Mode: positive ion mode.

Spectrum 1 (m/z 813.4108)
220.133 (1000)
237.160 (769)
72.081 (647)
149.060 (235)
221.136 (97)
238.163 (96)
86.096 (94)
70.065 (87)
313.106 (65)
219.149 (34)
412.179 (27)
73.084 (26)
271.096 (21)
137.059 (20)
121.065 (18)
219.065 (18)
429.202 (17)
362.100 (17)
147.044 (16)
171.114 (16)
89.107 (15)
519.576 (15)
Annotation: Low-mass fragments fit 86.096 C5H12N+, 72.081 C4H10N+, 70.065 C4H8N+. Formula: undetermined. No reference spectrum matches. Elutes at 3.4 min.

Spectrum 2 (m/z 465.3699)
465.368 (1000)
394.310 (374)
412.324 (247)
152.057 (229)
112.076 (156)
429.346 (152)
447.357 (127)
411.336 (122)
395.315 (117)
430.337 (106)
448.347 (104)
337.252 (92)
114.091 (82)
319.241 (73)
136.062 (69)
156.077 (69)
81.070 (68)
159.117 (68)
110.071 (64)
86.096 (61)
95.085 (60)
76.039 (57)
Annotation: Likely 1,3-diaminopropane-CA, CC(CCC(=O)NCCCN)C1CCC2C3C(O)CC4CC(O)CCC4(C)C3CC(O)C12C or a close isomer (C27H48N2O4, [M+H]+). Likely class: Steroids and steroid derivatives. Elutes at 3.4 min.
Possible structures (probability): 1,3-diaminopropane-CA, CC(CCC(=O)NCCCN)C1CCC2C3C(O)CC4CC(O)CCC4(C)C3CC(O)C12C as [M+H]+ (0.11); CC(CCC(=O)NCCCN)C1CCC2C3C(O)C(O)C4CC(O)CCC4(C)C3CCC12C as [M+H]+ (in silico) (0.07); CC(CCC(=O)NC1CC1)C1CCC2C3C(O)CC4CC(O)CCC4(C)C3CC(O)C12C as [M+NH4]+ (0.05); something else (0.77)
Fragment ions: 76.039: C2H6NO2+; 81.070: C6H9+; 86.096: C5H12N+; 95.085: C7H11+; 112.076: C6H10NO+; 114.091: C6H12NO+; 159.117: C12H15+; 319.241: C24H31+; 337.252: C24H33O+; 394.310: C27H40NO+ (H9NO3 lost); 411.336: C27H43N2O+ (3 H2O lost); 429.346: C27H45N2O2+ (2 H2O lost); 447.357: C27H47N2O3+ (H2O lost); 465.368: C27H49N2O4+ precursor

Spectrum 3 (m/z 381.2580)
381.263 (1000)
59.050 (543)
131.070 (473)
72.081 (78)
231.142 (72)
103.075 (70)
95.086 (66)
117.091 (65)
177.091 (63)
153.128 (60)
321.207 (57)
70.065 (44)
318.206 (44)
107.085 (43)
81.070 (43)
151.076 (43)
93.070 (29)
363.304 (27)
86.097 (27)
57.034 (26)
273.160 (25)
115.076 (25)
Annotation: Low-mass fragments fit 153.128 C10H17O+, 107.085 C8H11+, 95.086 C7H11+, 93.070 C7H9+, 81.070 C6H9+, 72.081 C4H10N+, 70.065 C4H8N+, 59.050 C3H7O+. Formula: undetermined. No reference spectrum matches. Elutes at 3.4 min.

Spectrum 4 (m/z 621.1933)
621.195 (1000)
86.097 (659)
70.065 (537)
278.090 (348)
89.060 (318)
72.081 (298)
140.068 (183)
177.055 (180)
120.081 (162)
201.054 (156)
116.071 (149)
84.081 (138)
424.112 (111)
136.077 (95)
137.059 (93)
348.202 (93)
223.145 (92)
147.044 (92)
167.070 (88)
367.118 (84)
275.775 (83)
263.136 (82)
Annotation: Low-mass fragments fit 136.077 C8H10NO+, 120.081 C8H10N+, 116.071 C5H10NO2+, 89.060 C4H9O2+, 86.097 C5H12N+, 84.081 C5H10N+, 72.081 C4H10N+, 70.065 C4H8N+. Often a marker: 120.081 (phenylalanine immonium), 89.060 (polyethylene glycol unit), 86.097 (leucine or isoleucine immonium); isomers are possible. Formula: undetermined. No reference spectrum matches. Elutes at 3.4 min.

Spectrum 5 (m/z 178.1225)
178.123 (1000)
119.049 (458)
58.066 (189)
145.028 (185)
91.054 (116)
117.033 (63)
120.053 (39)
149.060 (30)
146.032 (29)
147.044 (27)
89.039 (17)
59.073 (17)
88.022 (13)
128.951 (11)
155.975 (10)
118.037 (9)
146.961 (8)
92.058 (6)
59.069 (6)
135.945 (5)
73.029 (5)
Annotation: C11H16NO+; most likely C11H16NO as [M]+. No structure assigned. This scan alone may not settle the call. Elutes at 3.4 min.
Possible structures for C11H16NO [M]+ (probability): (3-formylphenyl)methyl-trimethylazanium, C[N+](C)(C)Cc1cccc(C=O)c1 (0.23); trimethyl(phenacyl)azanium, C[N+](C)(C)CC(=O)c1ccccc1 (0.13); (2-formylphenyl)methyl-trimethylazanium, C[N+](C)(C)Cc1ccccc1C=O (0.08); (4-formylphenyl)methyl-trimethylazanium, C[N+](C)(C)Cc1ccc(C=O)cc1 (0.03); something else (0.53)
Fragment ions: 58.066: C3H8N+; 91.054: C7H7+ (C4H9NO lost); 119.049: C8H7O+ (C3H9N lost); 178.123: C11H16NO+ precursor

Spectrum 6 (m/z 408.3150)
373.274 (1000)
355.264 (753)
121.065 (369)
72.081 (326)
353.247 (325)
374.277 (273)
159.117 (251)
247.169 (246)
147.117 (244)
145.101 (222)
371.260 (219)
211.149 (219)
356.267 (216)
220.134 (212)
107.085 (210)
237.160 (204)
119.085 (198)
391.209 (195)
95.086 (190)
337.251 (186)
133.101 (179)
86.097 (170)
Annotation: Low-mass fragments fit 159.117 C12H15+, 147.117 C11H15+, 145.101 C11H13+, 133.101 C10H13+, 119.085 C9H11+, 107.085 C8H11+, 95.086 C7H11+, 86.097 C5H12N+, 72.081 C4H10N+. Often a marker: 86.097 (leucine or isoleucine immonium); isomers are possible. Formula: undetermined. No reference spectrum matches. Elutes at 3.4 min.

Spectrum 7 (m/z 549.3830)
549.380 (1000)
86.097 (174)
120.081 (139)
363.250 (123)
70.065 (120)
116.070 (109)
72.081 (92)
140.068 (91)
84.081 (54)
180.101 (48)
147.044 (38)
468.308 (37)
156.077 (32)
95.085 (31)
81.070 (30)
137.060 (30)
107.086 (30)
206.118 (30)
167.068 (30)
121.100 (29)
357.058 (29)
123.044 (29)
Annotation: Low-mass fragments fit 120.081 C8H10N+, 116.070 C5H10NO2+, 107.086 C8H11+, 95.085 C7H11+, 86.097 C5H12N+, 84.081 C5H10N+, 81.070 C6H9+, 72.081 C4H10N+, 70.065 C4H8N+. Often a marker: 120.081 (phenylalanine immonium), 86.097 (leucine or isoleucine immonium), 84.081 (lysine or pipecolate immonium); isomers are possible. Formula: undetermined. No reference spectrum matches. Elutes at 3.5 min.

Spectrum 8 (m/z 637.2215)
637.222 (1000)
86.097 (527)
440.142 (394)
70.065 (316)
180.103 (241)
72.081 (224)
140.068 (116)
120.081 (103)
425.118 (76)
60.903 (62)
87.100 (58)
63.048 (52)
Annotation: Low-mass fragments fit 120.081 C8H10N+, 86.097 C5H12N+, 72.081 C4H10N+, 70.065 C4H8N+. Often a marker: 120.081 (phenylalanine immonium), 86.097 (leucine or isoleucine immonium), 70.065 (proline immonium); isomers are possible. Formula: undetermined. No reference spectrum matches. Elutes at 3.5 min.

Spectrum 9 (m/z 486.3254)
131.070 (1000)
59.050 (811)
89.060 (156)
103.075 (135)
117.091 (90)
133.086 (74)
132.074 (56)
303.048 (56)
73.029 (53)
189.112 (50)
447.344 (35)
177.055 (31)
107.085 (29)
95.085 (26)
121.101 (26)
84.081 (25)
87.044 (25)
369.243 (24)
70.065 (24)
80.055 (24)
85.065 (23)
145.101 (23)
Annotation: Low-mass fragments fit 89.060 C4H9O2+, 73.029 C3H5O2+, 59.050 C3H7O+. Often a marker: 89.060 (polyethylene glycol unit); isomers are possible. Tentative formulas, best first: C22H48NO10+ (83% of fragment height). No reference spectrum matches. Elutes at 3.5 min.

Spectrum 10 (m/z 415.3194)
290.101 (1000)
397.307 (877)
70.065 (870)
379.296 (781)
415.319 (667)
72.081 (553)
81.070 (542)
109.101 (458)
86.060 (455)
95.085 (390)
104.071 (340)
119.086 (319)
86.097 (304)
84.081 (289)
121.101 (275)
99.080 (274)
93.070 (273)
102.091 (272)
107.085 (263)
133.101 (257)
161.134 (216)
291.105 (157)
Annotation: Low-mass fragments fit 161.134 C12H17+, 133.101 C10H13+, 121.101 C9H13+, 119.086 C9H11+, 109.101 C8H13+, 107.085 C8H11+, 104.071 C4H10NO2+, 95.085 C7H11+, 93.070 C7H9+, 86.097 C5H12N+, 86.060 C4H8NO+, 84.081 C5H10N+, 81.070 C6H9+, 72.081 C4H10N+, 70.065 C4H8N+. Often a marker: 86.097 (leucine or isoleucine immonium), 84.081 (lysine or pipecolate immonium), 70.065 (proline immonium); isomers are possible. Formula: undetermined. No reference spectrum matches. Elutes at 3.5 min.

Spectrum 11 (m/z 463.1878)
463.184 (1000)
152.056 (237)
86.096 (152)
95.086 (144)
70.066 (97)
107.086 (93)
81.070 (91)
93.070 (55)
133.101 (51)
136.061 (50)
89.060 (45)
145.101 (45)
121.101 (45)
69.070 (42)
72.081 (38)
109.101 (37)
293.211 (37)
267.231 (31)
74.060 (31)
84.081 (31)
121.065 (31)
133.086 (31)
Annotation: Low-mass fragments fit 145.101 C11H13+, 133.101 C10H13+, 121.101 C9H13+, 109.101 C8H13+, 107.086 C8H11+, 95.086 C7H11+, 93.070 C7H9+, 89.060 C4H9O2+, 86.096 C5H12N+, 84.081 C5H10N+, 81.070 C6H9+, 74.060 C3H8NO+, 72.081 C4H10N+, 70.066 C4H8N+, 69.070 C5H9+. Often a marker: 89.060 (polyethylene glycol unit), 70.066 (proline immonium); isomers are possible. Formula: undetermined. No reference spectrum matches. Elutes at 3.5 min.

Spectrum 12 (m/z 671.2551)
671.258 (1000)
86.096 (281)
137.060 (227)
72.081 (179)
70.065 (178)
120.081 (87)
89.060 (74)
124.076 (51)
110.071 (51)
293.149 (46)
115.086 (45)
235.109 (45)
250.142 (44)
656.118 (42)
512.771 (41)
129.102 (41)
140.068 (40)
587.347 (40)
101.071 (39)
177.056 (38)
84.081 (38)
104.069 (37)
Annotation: C35H40N2NaO10+; most likely C35H40N2O10 as [M+Na]+. No structure assigned. Another ion of the same compound would help confirm this. Elutes at 3.5 min.
Fragment ions: 70.065: C4H8N+; 72.081: C4H10N+; 84.081: C5H10N+; 86.096: C5H12N+; 101.071: C4H9N2O+; 104.069: C4H10NO2+; 115.086: C5H11N2O+; 120.081: C8H10N+; 124.076: C7H10NO+; 129.102: C6H13N2O+; 137.060: C8H9O2+; 140.068: C5H11NNaO2+; 177.056: C13H7N+•; 250.142: C12H21NNaO3+; 671.258: C35H40N2NaO10+ precursor

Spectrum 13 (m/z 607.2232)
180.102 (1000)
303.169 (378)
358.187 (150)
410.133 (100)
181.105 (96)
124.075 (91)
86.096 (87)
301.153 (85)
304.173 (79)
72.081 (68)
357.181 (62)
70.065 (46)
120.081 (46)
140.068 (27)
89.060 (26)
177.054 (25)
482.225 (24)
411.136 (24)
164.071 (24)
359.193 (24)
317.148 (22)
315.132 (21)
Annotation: Low-mass fragments fit 86.096 C5H12N+, 72.081 C4H10N+. Formula: undetermined. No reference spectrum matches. Elutes at 3.5 min.

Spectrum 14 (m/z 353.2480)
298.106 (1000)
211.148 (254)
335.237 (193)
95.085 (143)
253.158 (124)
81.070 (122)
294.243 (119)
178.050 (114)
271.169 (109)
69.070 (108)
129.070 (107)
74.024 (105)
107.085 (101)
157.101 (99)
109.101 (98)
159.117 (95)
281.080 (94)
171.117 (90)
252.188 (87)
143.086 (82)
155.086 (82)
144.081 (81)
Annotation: Tentative composition C24H33O2+. This scan alone may not settle the call. Elutes at 3.5 min.

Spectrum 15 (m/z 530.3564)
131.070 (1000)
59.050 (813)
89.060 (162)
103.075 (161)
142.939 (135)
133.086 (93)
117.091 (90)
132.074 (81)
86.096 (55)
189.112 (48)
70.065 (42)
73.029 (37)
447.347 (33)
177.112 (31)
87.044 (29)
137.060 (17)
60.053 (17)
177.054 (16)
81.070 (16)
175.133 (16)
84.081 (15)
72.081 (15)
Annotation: Tentative composition C24H52NO11+. Elutes at 3.5 min.
Fragment ions: 59.050: C3H7O+; 89.060: C4H9O2+; 103.075: C5H11O2+; 117.091: C6H13O2+; 131.070: C6H11O3+; 133.086: C6H13O3+; 189.112: C9H17O4+

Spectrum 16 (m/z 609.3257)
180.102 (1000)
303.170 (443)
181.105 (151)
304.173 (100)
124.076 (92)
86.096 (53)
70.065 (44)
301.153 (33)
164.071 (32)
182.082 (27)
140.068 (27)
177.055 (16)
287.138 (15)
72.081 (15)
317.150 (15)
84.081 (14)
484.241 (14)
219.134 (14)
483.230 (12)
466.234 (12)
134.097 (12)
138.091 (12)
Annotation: Tentative composition C33H45N4O7+. Likely class: Tetrapyrroles and derivatives. Elutes at 3.6 min.
Fragment ions: 70.065: C4H8N+; 86.096: C5H12N+; 124.076: C7H10NO+; 180.102: C10H14NO2+; 303.170: C17H23N2O3+

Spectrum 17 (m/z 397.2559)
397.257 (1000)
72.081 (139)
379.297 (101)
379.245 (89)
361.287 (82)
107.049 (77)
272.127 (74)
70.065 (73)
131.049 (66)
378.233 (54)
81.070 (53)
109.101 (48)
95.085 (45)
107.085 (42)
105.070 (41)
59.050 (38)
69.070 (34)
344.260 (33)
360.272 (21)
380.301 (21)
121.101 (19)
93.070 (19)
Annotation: Losses from the precursor: H2O to 379.245. Low-mass fragments fit 121.101 C9H13+, 109.101 C8H13+, 107.085 C8H11+, 105.070 C8H9+, 95.085 C7H11+, 93.070 C7H9+, 81.070 C6H9+, 72.081 C4H10N+, 70.065 C4H8N+, 69.070 C5H9+, 59.050 C3H7O+. Often a marker: 70.065 (proline immonium); isomers are possible. Formula: undetermined. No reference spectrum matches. Elutes at 3.6 min.

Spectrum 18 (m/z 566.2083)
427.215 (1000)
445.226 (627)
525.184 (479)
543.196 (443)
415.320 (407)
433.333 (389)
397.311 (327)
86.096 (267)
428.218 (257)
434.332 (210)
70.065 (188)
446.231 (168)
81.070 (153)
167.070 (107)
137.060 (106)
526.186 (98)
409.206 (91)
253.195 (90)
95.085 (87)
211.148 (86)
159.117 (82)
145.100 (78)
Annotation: Low-mass fragments fit 159.117 C12H15+, 95.085 C7H11+, 86.096 C5H12N+, 81.070 C6H9+, 70.065 C4H8N+. Often a marker: 86.096 (leucine or isoleucine immonium), 70.065 (proline immonium); isomers are possible. Formula: undetermined. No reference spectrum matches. Elutes at 3.6 min.

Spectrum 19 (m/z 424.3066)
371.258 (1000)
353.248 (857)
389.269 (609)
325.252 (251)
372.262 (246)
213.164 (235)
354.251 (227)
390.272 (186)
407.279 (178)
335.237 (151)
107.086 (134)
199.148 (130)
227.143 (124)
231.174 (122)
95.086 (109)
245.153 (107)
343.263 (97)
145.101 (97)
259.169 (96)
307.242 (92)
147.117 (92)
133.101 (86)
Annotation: Likely 3-alpha-7-beta-12-keto, CC(CCC(=O)O)C1CCC2C3C(O)CC4CC(O)CCC4(C)C3CC(=O)C12C (C24H38O5, [M+NH4]+). Likely class: Steroids and steroid derivatives. Elutes at 3.6 min.
Possible structures for C24H38O5 [M+NH4]+ (probability): 3-alpha-7-beta-12-keto, CC(CCC(=O)O)C1CCC2C3C(O)CC4CC(O)CCC4(C)C3CC(=O)C12C (0.71); CC(CCC(=O)O)C1CCC2C3CCC4CC(O)CCC4(C)C3C(O)C(=O)C12C (0.08); 3alpha,9alpha-Dihydroxy-11-oxo-5beta-cholan-24-oic Acid, CC(CCC(=O)O)C1CCC2C3CCC4CC(O)CCC4(C)C3(O)C(=O)CC12C (0.07); CC(CCC(=O)O)C1CC(=O)C2C3CCC4CC(O)CCC4(C)C3CC(O)C12C (0.05); something else (0.09)
Fragment ions: 95.086: C7H11+; 107.086: C8H11+; 133.101: C10H13+; 145.101: C11H13+; 147.117: C11H15+; 199.148: C15H19+; 213.164: C16H21+; 227.143: C16H19O+; 231.174: C16H23O+; 307.242: C23H31+; 325.252: C23H33O+ (CH9NO4 lost); 335.237: C24H31O+ (H11NO4 lost); 343.263: C23H35O2+ (CH7NO3 lost); 353.248: C24H33O2+ (H9NO3 lost); 371.258: C24H35O3+ (2 H2O + NH3 lost); 389.269: C24H37O4+ (H2O + NH3 lost); 407.279: C24H39O5+ (NH3 lost)

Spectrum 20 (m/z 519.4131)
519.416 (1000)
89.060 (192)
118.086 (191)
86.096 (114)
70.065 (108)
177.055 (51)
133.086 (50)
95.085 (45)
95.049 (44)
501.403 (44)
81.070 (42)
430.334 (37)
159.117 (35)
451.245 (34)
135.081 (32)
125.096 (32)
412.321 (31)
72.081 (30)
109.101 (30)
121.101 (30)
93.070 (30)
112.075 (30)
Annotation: C31H55N2O4+; most likely C31H54N2O4 as [M+H]+. No structure assigned. This scan alone may not settle the call. Elutes at 3.6 min.
Fragment ions: 70.065: C4H8N+; 72.081: C4H10N+; 81.070: C6H9+; 86.096: C5H12N+; 93.070: C7H9+; 95.049: C6H7O+; 95.085: C7H11+; 109.101: C8H13+; 112.075: C6H10NO+; 118.086: C5H12NO2+; 121.101: C9H13+; 125.096: C8H13O+; 135.081: C9H11O+; 159.117: C12H15+; 177.055: C10H9O3+; 501.403: C31H53N2O3+ (H2O lost); 519.416: C31H55N2O4+ precursor

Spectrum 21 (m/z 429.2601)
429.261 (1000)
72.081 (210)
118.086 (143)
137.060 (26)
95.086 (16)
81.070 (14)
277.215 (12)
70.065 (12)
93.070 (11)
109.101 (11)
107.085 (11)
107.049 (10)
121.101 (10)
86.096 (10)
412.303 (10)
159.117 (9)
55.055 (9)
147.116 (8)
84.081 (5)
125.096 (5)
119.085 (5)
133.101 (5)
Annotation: Composition C24H38NaO5+; not identified further. Another ion of the same compound would help confirm this. Elutes at 3.6 min.

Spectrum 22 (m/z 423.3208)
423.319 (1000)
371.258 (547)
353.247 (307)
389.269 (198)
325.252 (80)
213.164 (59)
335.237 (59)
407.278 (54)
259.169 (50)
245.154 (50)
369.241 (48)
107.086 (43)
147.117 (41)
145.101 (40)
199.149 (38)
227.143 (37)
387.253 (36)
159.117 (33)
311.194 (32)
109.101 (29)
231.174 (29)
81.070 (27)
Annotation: Tentative composition C24H43N2O4+. Another ion of the same compound would help confirm this. Much of the strong signal is not assigned to this ion. Elutes at 3.6 min.

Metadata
Organism: Mus musculus
Acquired on: Q Exactive
Preparation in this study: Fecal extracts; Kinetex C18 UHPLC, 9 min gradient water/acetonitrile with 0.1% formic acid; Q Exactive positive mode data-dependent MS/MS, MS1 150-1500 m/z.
Material: feces
Strain: C57BL/6N
Method: C18 UHPLC, Q Exactive, positive mode
Project: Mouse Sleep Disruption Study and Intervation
Keywords: Sleep Disruption
